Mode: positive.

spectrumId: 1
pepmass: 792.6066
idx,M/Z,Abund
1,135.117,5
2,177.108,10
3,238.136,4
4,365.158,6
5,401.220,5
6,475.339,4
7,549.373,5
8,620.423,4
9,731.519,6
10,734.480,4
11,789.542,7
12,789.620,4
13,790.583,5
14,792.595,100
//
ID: Tentative composition C44H83NNaO9+. Another ion of the same compound would help confirm this. RT 790 s.

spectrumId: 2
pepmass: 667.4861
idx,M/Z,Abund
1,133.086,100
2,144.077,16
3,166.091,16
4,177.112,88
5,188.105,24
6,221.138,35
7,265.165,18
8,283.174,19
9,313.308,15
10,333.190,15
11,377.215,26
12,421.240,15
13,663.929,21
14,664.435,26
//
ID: Unknown. RT 804 s.

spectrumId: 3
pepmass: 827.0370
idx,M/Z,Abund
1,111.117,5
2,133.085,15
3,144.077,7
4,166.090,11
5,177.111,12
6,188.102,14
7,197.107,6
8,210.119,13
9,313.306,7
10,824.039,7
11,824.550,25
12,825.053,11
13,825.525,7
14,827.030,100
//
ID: Low-mass fragments fit 111.117 C8H15+. RT 819 s.

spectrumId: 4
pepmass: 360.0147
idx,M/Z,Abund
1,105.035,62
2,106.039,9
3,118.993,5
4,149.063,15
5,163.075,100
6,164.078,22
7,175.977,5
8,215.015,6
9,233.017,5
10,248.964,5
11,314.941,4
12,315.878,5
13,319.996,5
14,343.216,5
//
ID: No annotation. RT 945 s.

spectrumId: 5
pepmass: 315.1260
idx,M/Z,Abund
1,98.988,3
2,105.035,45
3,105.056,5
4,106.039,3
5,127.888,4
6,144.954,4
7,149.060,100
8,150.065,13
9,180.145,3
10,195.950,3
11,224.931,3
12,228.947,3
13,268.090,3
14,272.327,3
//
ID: [M+H]+ of C18H18O5; probably Diethylene glycol dibenzoate, O=C(OCCOCCOC(=O)c1ccccc1)c1ccccc1 or a near isomer. Confidence 0.87. RT 1050 s.
Assigned peaks: 105.035: C7H5O+; 105.056: C4H9O3+; 149.060: C9H9O2+
Candidates for C18H18O5 [M+H]+, with the chance of each: Diethylene glycol dibenzoate, O=C(OCCOCCOC(=O)c1ccccc1)c1ccccc1 0.44; other 0.56

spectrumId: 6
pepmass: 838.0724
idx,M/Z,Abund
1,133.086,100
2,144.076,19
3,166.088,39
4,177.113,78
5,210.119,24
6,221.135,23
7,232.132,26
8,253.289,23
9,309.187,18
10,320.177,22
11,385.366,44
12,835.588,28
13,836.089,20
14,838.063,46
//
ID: Unknown. RT 1165 s.

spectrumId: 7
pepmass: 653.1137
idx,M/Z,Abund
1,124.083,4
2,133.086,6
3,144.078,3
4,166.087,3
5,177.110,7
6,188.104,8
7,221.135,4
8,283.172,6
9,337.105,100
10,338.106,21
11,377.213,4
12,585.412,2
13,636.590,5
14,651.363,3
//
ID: No confident match or formula. RT 1193 s.

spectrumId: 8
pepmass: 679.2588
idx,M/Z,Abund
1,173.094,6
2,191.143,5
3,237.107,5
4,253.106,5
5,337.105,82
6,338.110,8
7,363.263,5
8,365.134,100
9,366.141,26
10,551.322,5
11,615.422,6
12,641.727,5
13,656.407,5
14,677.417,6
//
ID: Tentative formulas, best first: C31H44NaO15+, score 0.12. RT 1194 s.

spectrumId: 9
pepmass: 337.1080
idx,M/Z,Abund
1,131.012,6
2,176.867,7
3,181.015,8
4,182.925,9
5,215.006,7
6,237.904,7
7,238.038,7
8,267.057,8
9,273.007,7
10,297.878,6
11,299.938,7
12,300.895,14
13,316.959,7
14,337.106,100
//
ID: Composition C18H18NaO5+; not identified further. Another ion of the same compound would help confirm this. RT 1251 s.

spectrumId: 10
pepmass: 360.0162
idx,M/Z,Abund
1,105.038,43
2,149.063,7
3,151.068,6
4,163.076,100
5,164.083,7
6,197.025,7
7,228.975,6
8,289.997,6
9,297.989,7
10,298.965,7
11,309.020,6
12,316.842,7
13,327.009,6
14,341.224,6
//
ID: Unknown. RT 1261 s.

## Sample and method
Source given for the study: Colostethus panamansis
Acquired on: maXis
Run details: setting: dorsal skin; medium: R2A broth; extract: ethyl acetate
Data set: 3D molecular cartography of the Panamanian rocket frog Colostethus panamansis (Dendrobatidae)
